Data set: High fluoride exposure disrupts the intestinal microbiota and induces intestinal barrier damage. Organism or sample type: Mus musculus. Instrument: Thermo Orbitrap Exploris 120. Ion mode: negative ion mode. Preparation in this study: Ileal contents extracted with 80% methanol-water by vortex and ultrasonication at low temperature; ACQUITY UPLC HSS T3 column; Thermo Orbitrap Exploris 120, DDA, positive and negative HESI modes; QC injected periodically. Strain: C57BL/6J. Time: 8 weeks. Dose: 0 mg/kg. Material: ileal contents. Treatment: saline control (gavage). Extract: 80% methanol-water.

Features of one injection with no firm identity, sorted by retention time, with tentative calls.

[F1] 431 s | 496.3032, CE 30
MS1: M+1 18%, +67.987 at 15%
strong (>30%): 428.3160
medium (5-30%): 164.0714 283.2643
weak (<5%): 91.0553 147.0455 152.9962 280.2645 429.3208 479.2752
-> Tentatively the lipid FA 18:1 amide of phenylalanine (C27H43NO3, [M-H+HCOONa]-). Another ion of the same compound would help confirm this.
Fragment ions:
- 164.0714 = C9H10NO2-
- 283.2643 = C18H35O2-
- 428.3160 = C27H42NO3- (CHNaO2 lost)

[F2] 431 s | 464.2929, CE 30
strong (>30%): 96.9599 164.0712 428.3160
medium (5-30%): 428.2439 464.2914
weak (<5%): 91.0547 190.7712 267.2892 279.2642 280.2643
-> Tentatively the lipid FA 18:1 amide of phenylalanine (C27H43NO3, [M+Cl]-).
Fragment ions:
- 164.0712 = C9H10NO2-
- 280.2643 = C18H34NO-
- 428.3160 = C27H42NO3- (HCl lost)
- 464.2914 = C27H43ClNO3- (precursor)

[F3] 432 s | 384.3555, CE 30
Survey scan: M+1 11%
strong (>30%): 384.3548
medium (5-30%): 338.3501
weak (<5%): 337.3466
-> The ion is C24H47O3-. The selected precursor is its M+1 isotope peak.

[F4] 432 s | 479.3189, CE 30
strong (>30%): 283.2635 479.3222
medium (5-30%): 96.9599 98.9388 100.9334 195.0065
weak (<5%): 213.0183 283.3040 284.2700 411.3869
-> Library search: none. Candidate ion formulas, none certain: C28H47O4S- 0.34. The spectrum may be mixed.

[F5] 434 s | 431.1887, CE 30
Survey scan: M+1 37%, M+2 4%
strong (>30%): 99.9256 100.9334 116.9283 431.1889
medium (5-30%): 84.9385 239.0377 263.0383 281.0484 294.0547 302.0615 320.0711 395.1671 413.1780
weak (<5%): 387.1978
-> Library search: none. No formula scored well. Mass differences fit H2O to 413.1780, 2 H2O to 395.1671.

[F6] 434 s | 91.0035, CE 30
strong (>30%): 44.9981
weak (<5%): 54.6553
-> The ion is C2H3O4-. A better scan would help confirm this.
Fragment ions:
- 44.9981 = CHO2- (CH2O2 lost)

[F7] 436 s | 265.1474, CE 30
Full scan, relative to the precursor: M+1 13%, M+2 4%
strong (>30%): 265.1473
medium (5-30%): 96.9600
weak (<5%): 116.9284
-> [M-H]- of C12H26O4S: Dodecyl sulfate, CCCCCCCCCCCCOS(=O)(=O)O, or an isomer much like it. Likely class: Organic sulfuric acids and derivatives.
Possible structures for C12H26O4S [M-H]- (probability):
- Dodecyl sulfate, CCCCCCCCCCCCOS(=O)(=O)O: 91%
- none of these: 9%
Fragment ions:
- 96.9600 = HO4S-
- 265.1473 = C12H25O4S- (precursor)

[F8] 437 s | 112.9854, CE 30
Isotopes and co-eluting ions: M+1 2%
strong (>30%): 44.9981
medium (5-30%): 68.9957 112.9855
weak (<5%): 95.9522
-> Tentative composition C2F3O2-. Much of the strong signal is not assigned to this ion.

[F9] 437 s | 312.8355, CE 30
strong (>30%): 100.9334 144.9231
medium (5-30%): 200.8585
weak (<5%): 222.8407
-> Reads as inorganic or metal-containing ion.

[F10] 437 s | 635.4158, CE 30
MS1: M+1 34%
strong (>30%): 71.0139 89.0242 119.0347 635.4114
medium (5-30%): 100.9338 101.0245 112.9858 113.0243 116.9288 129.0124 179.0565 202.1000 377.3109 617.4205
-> Tentative composition C36H59O9-.
Fragment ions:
- 71.0139 = C3H3O2-
- 89.0242 = C3H5O3-
- 101.0245 = C4H5O3-
- 113.0243 = C5H5O3-
- 119.0347 = C4H7O4-
- 179.0565 = C6H11O6-
- 635.4114 = C36H59O9- (precursor)

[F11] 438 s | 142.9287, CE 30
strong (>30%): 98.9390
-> Reads as inorganic or metal-containing ion. A better scan would help confirm this.

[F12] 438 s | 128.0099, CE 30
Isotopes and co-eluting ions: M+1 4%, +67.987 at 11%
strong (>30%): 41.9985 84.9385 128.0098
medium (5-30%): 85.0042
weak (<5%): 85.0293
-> The ion is C3H2N3O3-.

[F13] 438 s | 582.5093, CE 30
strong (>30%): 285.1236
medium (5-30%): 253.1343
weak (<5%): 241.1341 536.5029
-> The ion is C35H68NO5-. Much of the strong signal is not assigned to this ion. The spectrum may be mixed.

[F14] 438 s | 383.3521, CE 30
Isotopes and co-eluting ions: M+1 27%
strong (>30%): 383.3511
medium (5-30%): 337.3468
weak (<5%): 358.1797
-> The ion is C24H47O3-. Likely class: Fatty Acyls. A better scan would help confirm this.
Fragment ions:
- 337.3468 = C23H45O- (CH2O2 lost)
- 383.3511 = C24H47O3- (precursor)

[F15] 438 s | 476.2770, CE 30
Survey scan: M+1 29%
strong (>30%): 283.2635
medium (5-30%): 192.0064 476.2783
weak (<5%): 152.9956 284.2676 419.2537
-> Tentative composition C23H43NO7P-. A better scan would help confirm this.
Fragment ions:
- 192.0064 = C5H7NO5P-
- 283.2635 = C18H35O2-
- 476.2783 = C23H43NO7P- (precursor)
